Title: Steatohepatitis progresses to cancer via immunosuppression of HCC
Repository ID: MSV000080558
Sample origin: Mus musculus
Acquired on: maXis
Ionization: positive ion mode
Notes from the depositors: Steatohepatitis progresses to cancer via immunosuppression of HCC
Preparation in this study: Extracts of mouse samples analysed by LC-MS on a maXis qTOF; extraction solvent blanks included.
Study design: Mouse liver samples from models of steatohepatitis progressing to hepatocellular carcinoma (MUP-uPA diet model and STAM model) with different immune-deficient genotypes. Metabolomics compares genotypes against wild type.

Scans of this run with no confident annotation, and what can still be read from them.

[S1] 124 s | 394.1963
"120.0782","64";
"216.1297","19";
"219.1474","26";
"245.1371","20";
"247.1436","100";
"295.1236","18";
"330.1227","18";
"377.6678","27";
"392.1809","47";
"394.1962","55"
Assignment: Ion formula probably C19H28N3O6+. Another ion of the same compound would help confirm this. Estimated probability 0.56.
Peak assignments: 219.1474: C13H19N2O+ | 245.1371: C12H21O5+ | 247.1436: C14H19N2O2+ | 295.1236: C14H19N2O5+ | 394.1962: precursor

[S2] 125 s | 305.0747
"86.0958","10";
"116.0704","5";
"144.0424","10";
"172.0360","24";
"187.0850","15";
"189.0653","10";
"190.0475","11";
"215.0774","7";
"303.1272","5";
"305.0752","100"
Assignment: Ion formula probably C14H13N2O6+. This scan alone may not settle the call. Estimated probability 0.76.
Possible structures for C14H12N2O6 [M+H]+ (probability): 0.15 2-(2-oxo-1,2-dihydroquinoline-4-carboxamido)succinic acid, O=C(O)CC(NC(=O)c1cc(O)nc2ccccc12)C(=O)O | 0.08 O=C(O)C=CC(=O)Nc1cccc(NC(=O)C=CC(=O)O)c1 | 0.77 something else
Peak assignments: 144.0424: C9H6NO+ | 187.0850: C11H11N2O+ | 189.0653: C10H9N2O2+ | 190.0475: C10H8NO3+ | 305.0752: precursor

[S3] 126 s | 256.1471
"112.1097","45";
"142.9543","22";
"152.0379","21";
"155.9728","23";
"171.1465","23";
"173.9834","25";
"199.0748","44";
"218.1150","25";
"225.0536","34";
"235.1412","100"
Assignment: Low-mass fragments fit 112.1097 C7H14N+.

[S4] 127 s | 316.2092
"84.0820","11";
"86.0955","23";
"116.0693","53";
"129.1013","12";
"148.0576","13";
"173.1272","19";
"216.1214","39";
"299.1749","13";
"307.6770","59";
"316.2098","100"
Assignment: Ion formula probably C16H30NO5+. This scan alone may not settle the call.

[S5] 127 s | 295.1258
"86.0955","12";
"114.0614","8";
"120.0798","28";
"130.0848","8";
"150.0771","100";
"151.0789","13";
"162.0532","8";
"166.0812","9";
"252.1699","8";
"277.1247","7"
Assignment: Likely formula C14H18N2O5 ([M+H]+, ion C14H19N2O5+). Likely class: Carboxylic acids and derivatives. This scan alone may not settle the call. Estimated probability 0.85.
Possible structures for C14H18N2O5 [M+H]+ (probability): 0.29 Glutamylphenylalanine, NC(CCC(=O)NC(Cc1ccccc1)C(=O)O)C(=O)O | 0.03 CC(=O)NC(CO)C(=O)NC(Cc1ccccc1)C(=O)O | 0.68 something else
Peak assignments: 86.0955: C5H12N+ | 120.0798: C8H10N+ | 130.0848: C6H12NO2+ | 162.0532: C9H8NO2+

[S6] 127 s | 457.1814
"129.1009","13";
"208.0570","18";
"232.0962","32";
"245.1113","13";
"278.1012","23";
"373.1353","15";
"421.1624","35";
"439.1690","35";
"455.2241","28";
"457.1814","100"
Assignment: Precursor loses H2O to 439.1690.

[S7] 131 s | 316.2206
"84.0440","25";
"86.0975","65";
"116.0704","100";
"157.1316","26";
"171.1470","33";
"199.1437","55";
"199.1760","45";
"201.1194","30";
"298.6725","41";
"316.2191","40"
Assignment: Composition C15H30N3O4+; not identified further. This scan alone may not settle the call.

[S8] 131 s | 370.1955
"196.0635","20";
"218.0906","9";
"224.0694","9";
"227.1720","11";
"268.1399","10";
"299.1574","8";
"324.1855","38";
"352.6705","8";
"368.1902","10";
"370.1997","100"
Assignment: Not annotated.
